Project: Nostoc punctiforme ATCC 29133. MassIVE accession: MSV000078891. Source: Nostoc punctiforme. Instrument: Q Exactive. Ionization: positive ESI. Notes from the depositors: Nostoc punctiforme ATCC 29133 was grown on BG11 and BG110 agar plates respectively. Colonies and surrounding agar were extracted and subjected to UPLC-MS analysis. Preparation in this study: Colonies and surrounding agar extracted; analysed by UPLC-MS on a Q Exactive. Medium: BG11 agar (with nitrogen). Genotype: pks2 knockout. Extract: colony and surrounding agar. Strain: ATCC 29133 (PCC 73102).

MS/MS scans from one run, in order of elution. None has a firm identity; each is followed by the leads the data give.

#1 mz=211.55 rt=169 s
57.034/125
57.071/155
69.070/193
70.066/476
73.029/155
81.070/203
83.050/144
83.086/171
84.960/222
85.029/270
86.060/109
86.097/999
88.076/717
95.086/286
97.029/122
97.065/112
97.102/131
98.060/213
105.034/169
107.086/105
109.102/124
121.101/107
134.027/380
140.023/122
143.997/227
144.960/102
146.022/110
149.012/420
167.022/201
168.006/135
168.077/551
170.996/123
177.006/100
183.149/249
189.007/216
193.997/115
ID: No confident formula. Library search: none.

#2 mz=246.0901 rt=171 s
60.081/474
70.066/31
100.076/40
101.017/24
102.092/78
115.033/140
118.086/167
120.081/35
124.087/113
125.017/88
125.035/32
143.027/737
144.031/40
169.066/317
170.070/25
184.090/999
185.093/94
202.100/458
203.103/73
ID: By mass alone: 124.087 C6H10N3+, 118.086 C5H12NO2+, 102.092 C5H12NO+, 60.081 C3H10N+. No confident formula. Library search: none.

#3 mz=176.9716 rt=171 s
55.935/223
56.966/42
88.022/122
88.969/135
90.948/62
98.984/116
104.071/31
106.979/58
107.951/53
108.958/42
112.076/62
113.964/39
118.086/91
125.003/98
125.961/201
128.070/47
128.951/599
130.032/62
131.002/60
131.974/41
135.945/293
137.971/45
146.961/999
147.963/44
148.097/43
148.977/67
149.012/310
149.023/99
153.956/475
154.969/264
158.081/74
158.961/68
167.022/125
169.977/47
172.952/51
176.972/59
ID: Reads as inorganic or metal-containing ion.

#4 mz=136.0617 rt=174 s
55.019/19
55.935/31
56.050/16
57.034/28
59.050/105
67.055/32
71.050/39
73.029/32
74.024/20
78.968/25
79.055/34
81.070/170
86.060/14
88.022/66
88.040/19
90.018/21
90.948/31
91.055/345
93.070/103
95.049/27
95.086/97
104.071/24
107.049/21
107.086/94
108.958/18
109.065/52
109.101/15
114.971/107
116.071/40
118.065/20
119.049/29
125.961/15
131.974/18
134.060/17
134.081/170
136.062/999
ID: By mass alone: 107.049 C7H7O+, 104.071 C4H10NO2+, 95.049 C6H7O+, 91.055 C7H7+, 88.040 C3H6NO2+, 79.055 C6H7+, 74.024 C2H4NO2+, 73.029 C3H5O2+, 71.050 C4H7O+, 67.055 C5H7+, 59.050 C3H7O+. No confident formula. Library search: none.

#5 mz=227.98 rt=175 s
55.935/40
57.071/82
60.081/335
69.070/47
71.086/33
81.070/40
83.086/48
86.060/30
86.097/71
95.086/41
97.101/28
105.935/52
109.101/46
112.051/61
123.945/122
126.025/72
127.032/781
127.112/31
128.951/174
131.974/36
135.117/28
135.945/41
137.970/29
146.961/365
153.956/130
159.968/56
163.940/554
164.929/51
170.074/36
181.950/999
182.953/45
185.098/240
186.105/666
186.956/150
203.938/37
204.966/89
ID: Reads as inorganic or metal-containing ion.

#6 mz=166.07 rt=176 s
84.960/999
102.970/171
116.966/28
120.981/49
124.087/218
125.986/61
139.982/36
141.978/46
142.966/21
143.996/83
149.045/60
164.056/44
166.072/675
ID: By mass alone: 149.045 C5H9O5+. No confident formula. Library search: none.

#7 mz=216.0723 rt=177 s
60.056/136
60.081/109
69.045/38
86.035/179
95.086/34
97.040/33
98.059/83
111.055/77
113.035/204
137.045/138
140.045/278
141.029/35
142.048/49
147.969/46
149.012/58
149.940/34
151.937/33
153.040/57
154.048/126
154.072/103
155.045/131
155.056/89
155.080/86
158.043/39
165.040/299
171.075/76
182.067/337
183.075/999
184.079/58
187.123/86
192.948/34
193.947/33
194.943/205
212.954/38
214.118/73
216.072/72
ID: By mass alone: 113.035 C4H5N2O2+. No confident formula. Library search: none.

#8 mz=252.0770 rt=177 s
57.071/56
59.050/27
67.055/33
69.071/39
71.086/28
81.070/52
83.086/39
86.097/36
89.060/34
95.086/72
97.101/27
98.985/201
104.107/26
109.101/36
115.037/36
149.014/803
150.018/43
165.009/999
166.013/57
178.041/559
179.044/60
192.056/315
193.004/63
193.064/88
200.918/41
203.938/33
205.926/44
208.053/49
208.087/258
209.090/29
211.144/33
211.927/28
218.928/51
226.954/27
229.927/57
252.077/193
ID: By mass alone: 95.086 C7H11+, 81.070 C6H9+. No confident formula. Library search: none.

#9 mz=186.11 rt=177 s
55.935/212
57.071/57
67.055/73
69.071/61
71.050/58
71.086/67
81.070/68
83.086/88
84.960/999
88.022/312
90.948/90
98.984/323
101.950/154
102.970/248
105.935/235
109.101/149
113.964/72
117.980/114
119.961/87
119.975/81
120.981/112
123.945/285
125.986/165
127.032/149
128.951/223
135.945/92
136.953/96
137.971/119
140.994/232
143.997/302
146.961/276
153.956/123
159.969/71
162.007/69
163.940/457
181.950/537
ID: By mass alone: 71.086 C5H11+, 57.071 C4H9+. No confident formula. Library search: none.

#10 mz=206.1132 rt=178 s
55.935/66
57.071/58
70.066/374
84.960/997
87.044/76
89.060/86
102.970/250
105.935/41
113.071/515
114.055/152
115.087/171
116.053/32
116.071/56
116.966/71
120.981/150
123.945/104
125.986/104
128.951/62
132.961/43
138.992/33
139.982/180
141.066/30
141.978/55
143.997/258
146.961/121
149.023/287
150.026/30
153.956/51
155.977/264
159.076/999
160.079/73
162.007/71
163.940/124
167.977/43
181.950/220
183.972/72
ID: By mass alone: 116.071 C5H10NO2+, 115.087 C5H11N2O+, 114.055 C5H8NO2+, 113.071 C5H9N2O+, 89.060 C4H9O2+, 87.044 C4H7O2+, 70.066 C4H8N+. No confident formula. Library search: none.

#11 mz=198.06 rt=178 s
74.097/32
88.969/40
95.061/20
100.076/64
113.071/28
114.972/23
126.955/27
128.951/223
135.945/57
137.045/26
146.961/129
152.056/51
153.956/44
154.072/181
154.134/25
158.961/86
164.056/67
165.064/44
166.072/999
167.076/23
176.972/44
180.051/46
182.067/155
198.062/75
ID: By mass alone: 100.076 C5H10NO+. No confident formula. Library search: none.

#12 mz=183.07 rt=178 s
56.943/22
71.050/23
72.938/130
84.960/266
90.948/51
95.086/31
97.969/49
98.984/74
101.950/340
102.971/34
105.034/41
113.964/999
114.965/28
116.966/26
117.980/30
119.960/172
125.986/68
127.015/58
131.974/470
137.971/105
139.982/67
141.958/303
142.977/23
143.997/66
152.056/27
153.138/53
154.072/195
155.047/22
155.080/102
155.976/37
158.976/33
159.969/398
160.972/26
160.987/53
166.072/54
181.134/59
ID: Probably not a sample metabolite as such: iron adduct ion, FeC8H17N+.

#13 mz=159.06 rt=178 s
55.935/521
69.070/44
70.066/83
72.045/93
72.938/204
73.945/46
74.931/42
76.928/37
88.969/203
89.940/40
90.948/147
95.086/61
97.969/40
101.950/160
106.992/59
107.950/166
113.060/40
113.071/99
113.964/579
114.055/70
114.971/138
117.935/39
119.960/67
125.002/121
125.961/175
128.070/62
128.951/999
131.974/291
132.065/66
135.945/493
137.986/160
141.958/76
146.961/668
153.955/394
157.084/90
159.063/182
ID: By mass alone: 113.071 C5H9N2O+, 72.045 C3H6NO+, 70.066 C4H8N+. No confident formula. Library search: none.

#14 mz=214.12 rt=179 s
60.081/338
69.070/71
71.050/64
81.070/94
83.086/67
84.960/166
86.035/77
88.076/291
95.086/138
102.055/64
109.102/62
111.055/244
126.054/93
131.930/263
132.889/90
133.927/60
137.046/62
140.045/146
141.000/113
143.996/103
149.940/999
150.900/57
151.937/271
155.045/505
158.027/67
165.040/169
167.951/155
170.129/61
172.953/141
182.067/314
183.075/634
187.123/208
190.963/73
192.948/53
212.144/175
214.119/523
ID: By mass alone: 170.129 C8H16N3O+, 111.055 C5H7N2O+, 109.102 C8H13+, 102.055 C4H8NO2+, 95.086 C7H11+, 88.076 C4H10NO+, 83.086 C6H11+, 81.070 C6H9+, 71.050 C4H7O+, 69.070 C5H9+, 60.081 C3H10N+. No confident formula. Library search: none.

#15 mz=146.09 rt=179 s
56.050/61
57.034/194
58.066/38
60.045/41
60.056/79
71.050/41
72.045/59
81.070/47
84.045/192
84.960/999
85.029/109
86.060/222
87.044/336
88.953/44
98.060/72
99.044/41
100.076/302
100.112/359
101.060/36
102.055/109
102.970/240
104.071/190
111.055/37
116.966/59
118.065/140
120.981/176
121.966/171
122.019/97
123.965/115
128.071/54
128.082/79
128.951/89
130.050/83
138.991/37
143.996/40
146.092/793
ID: No confident formula. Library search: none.

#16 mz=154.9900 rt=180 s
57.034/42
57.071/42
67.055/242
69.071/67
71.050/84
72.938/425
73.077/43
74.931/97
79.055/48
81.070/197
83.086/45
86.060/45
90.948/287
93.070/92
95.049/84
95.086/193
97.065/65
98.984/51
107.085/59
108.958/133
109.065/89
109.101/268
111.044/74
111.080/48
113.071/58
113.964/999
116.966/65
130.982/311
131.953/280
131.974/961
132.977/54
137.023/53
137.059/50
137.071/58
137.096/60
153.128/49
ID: Probably not a sample metabolite as such: iron adduct ion, FeC4H7N2O+.
